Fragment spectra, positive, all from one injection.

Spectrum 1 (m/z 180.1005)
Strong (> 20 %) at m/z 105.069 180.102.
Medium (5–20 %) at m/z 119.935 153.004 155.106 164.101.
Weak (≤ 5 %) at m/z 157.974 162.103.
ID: Tentative composition C10H14NO2+. Eluted at 1.1 min.
Fragment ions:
- 105.069 = C8H9+ (C2H5NO2 lost)
- 180.102 = C10H14NO2+ (precursor)

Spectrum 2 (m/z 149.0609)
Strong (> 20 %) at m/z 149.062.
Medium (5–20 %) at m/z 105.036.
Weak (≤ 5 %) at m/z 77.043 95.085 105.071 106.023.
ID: Tentative composition C9H9O2+. A better scan would help confirm this. Eluted at 1.5 min.

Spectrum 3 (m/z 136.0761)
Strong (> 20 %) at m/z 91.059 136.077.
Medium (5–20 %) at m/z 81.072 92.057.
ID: Composition C8H10NO+; not identified further. A better scan would help confirm this. Eluted at 1.9 min.

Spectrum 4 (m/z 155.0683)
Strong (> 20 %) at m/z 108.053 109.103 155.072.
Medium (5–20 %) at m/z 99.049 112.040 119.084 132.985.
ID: Tentative composition C8H11O3+. A better scan would help confirm this. Eluted at 1.9 min.

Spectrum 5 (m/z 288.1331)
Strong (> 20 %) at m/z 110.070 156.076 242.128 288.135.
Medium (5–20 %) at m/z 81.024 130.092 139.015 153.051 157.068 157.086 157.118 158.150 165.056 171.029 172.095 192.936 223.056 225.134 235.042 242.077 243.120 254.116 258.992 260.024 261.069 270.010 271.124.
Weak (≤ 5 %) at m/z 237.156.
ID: Tentative composition C15H18N3O3+. Eluted at 2.1 min.
Fragment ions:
- 110.070 = C5H8N3+ (C10H10O3 lost)
- 139.015 = C5H3N2O3+ (C10H15N lost)
- 156.076 = C6H10N3O2+ (C9H8O lost)
- 157.086 = C8H13O3+ (C7H5N3 lost)
- 165.056 = C9H9O3+ (C6H9N3 lost)
- 172.095 = C8H14NO3+ (C7H4N2 lost)
- 242.128 = C14H16N3O+ (CH2O2 lost)
- 288.135 = C15H18N3O3+ (precursor)

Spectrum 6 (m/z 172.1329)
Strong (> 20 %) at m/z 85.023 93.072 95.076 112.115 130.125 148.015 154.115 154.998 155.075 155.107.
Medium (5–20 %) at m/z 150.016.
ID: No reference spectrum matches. No formula scored well. Neutral losses: NH3 to 155.107. Small ions: 130.125 C7H16NO+. Eluted at 2.1 min.

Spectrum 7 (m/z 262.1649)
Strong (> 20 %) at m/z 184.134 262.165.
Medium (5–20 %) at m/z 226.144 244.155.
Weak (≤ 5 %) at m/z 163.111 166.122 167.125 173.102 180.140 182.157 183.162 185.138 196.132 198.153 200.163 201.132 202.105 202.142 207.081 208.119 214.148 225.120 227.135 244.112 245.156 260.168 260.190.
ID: Tentative composition C12H24NO5+. Eluted at 2.2 min.
Candidates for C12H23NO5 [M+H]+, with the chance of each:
- CC(=O)NC(=C(O)C(O)CCO)C(O)C(C)(C)C, p=0.15
- CC(=O)NC1C(O)C(O)C(CO)OC1C(C)(C)C, p=0.05
- CC(=O)NC1C(CO)OC(CC(C)C)C(O)C1O, p=0.03
- not listed, p=0.77
Fragment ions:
- 163.111 = C11H15O+ (CH9NO4 lost)
- 166.122 = C10H16NO+ (C2H8O4 lost)
- 184.134 = C10H18NO2+ (C2H6O3 lost)
- 200.163 = C11H22NO2+ (CH2O3 lost)
- 208.119 = C8H18NO5+ (C4H6 lost)
- 226.144 = C12H20NO3+ (2 H2O lost)
- 244.155 = C12H22NO4+ (H2O lost)
- 262.165 = C12H24NO5+ (precursor)

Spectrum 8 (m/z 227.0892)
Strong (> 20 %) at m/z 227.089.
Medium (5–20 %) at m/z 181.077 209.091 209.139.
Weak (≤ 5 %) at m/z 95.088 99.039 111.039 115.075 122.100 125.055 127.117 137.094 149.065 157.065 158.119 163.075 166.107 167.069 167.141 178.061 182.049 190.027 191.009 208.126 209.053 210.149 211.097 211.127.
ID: Tentative composition C11H15O5+. A better scan would help confirm this. Eluted at 2.2 min.

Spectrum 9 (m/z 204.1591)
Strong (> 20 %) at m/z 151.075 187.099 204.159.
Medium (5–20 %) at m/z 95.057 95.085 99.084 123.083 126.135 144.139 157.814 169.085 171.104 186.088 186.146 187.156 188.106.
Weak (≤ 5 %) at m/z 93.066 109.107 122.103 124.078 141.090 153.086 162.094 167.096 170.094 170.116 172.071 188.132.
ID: Tentative composition C10H22NO3+. A better scan would help confirm this. Eluted at 2.2 min.

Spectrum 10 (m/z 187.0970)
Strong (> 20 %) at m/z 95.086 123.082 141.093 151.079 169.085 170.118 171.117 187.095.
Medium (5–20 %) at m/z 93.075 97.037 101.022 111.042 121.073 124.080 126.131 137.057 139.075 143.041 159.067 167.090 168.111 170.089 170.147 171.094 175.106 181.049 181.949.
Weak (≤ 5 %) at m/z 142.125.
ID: Composition C9H15O4+; not identified further. A better scan would help confirm this. Eluted at 2.2 min.

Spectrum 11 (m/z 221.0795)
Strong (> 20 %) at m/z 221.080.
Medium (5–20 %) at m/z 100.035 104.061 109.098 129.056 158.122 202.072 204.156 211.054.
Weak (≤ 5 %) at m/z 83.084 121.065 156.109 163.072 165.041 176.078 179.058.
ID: Tentative composition C10H14NaO4+. This ion alone may not settle the call. Eluted at 2.3 min.

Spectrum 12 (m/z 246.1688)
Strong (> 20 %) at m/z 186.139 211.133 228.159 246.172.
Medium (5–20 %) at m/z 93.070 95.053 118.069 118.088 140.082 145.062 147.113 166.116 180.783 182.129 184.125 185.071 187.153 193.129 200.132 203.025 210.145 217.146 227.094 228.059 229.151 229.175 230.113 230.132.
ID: Tentative composition C12H24NO4+. Eluted at 2.3 min.

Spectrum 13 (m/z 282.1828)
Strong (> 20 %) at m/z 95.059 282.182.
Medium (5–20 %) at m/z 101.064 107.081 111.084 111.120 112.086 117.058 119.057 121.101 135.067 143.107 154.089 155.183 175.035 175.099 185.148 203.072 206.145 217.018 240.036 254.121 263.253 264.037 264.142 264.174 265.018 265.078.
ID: Tentative composition C14H24N3O3+. A better scan would help confirm this. Eluted at 2.3 min.

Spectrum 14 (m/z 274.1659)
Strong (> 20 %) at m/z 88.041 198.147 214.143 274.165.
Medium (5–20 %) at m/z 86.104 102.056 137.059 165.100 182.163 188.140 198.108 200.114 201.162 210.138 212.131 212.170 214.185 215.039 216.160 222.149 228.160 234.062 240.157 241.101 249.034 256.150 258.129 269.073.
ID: Tentative composition C13H24NO5+. A better scan would help confirm this. Eluted at 2.4 min.

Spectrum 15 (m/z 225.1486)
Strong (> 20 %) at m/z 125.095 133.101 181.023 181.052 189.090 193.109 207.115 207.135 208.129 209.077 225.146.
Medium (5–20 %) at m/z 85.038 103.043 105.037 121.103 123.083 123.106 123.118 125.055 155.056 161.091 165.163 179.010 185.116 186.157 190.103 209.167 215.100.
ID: Tentative composition C13H21O3+. A better scan would help confirm this. Some main peaks are unassigned, so the spectrum may be mixed. Eluted at 2.4 min.

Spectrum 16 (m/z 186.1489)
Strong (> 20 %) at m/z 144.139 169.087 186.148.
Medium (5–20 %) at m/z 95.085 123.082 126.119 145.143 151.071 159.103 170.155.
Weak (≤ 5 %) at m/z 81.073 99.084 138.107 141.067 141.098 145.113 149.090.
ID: C10H20NO2+; most likely C10H19NO2 as [M+H]+. No structure assigned. Eluted at 2.4 min.
Fragment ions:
- 95.085 = C7H11+ (C3H9NO2 lost)
- 123.082 = C8H11O+ (C2H9NO lost)
- 144.139 = C8H18NO+ (C2H2O lost)
- 186.148 = C10H20NO2+ (precursor)

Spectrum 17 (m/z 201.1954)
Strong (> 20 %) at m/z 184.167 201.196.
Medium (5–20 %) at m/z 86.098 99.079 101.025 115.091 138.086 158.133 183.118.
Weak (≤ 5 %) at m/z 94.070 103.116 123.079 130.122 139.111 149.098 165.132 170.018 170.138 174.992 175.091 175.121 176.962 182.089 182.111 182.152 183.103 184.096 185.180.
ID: Composition C11H25N2O+; not identified further. A better scan would help confirm this. Eluted at 2.4 min.

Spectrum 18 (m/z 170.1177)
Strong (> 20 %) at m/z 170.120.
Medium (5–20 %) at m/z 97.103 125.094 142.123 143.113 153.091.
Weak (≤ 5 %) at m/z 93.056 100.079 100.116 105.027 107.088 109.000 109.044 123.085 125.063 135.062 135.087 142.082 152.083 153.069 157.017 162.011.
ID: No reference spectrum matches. No formula scored well. Neutral losses: NH3 to 153.091, CO to 142.123. Eluted at 2.5 min.

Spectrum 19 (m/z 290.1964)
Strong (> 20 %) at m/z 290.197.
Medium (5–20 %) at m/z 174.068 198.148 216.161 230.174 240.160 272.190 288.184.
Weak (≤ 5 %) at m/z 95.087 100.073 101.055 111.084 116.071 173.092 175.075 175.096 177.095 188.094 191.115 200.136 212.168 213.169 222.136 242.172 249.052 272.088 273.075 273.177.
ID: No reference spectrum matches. No formula scored well. Neutral losses: C2H4O2 to 230.174, C5H8 to 222.136. Small ions: 116.071 C5H10NO2+, 95.087 C7H11+. Eluted at 2.7 min.

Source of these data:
Organism or sample type: Homo sapiens
Mass spectrometer: maXis
Material: skin swab
Clinical group: deceased
Method: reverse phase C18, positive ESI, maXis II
Treatment: decomposition of donor body outdoors
Extract: 80% methanol
Dataset: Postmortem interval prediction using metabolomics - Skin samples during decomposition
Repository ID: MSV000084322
